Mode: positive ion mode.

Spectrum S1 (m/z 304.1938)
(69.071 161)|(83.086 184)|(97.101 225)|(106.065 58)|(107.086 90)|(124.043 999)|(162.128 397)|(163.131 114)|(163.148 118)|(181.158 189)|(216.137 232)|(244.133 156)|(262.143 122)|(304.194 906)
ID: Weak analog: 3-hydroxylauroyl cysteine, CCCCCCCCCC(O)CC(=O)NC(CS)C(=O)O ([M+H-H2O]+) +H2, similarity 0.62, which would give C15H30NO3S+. Ranked ion formulas (unconfirmed): C15H30NO3S+ (72% of fragment height). If right, neutral C15H29NO3S, [M+H]+. Assuming C15H30NO3S+: fragment formulas: 181.158 C12H21O+, 163.148 C12H19+, 162.128 C11H16N+, 124.043 C3H10NO2S+, 107.086 C8H11+, 106.065 C7H8N+, 97.101 C7H13+, 83.086 C6H11+, 69.071 C5H9+. Retention 12.5 min.

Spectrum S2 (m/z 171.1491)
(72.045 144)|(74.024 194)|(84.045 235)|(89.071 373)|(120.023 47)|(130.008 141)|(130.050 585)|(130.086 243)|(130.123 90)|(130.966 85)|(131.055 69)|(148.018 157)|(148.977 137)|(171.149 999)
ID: Tentative composition C9H19N2O+. Possibly formed in the source. Retention 12.5 min.

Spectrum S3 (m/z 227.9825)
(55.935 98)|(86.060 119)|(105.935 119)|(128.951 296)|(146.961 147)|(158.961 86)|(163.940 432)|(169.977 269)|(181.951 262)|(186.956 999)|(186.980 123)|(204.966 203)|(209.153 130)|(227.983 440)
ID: Likely inorganic or metal-containing ion. Estimated probability 0.80. Retention 12.6 min.

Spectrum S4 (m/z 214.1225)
(69.071 220) (C5H9+)|(86.061 90) (C4H8NO+)|(100.076 24) (C5H10NO+)|(118.066 31) (C8H8N+ (loss of C6H8O))|(146.060 313) (C9H8NO+ (loss of C5H8))|(147.063 21)|(150.014 19)|(158.060 16) (C10H8NO+ (loss of C4H8))|(172.169 21)|(172.956 56)|(173.079 124)|(173.107 16)|(178.991 19)|(214.123 999) (precursor)
ID: C14H16NO+; most likely C14H15NO as [M+H]+. No structure assigned. Estimated probability 0.86. Retention 12.6 min.
Ranked candidates for C14H15NO [M+H]+: 6-(3-methylbut-2-enyl)-1H-indole-3-carbaldehyde, CC(C)=CCc1ccc2c(C=O)c[nH]c2c1 7%; 1-(3-methylbut-2-enyl)indole-3-carbaldehyde, CC(C)=CCn1cc(C=O)c2ccccc21 5%; 2-(2-methyl-3-en-2-yl)-1H-indole-3-carbaldehyde, C=CC(C)(C)c1[nH]c2ccccc2c1C=O 4%; something else 84%

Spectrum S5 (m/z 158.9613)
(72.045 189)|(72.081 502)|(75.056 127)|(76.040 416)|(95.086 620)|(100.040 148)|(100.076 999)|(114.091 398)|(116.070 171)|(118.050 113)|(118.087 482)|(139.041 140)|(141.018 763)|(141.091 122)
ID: Not annotated. Retention 12.6 min.

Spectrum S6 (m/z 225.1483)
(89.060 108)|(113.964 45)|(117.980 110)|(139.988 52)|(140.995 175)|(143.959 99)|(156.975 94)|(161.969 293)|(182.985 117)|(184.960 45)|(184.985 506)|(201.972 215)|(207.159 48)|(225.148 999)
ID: Tentative composition C13H21O3+. This spectrum alone may not be enough to confirm it. Some main peaks are unassigned, so the spectrum may be mixed. Retention 12.7 min.

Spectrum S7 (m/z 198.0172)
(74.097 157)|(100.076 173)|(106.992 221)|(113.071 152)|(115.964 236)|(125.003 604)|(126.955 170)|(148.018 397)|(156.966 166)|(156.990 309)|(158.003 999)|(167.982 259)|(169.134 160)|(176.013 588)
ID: Unknown. Retention 12.7 min.

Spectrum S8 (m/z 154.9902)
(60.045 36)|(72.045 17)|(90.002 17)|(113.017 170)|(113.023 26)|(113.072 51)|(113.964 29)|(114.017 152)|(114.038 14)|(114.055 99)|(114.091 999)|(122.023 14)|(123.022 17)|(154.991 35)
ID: Not annotated. Retention 12.7 min.

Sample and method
The study covers: Maribacter ulvicola strain DSM 15366, Algoriphagus sp. PR1, Zobellia uliginosa, Labrenzia sp. 011
Run details: extract: SPE with methanol steps (20, 50, 100%); medium: marine broth
Dataset: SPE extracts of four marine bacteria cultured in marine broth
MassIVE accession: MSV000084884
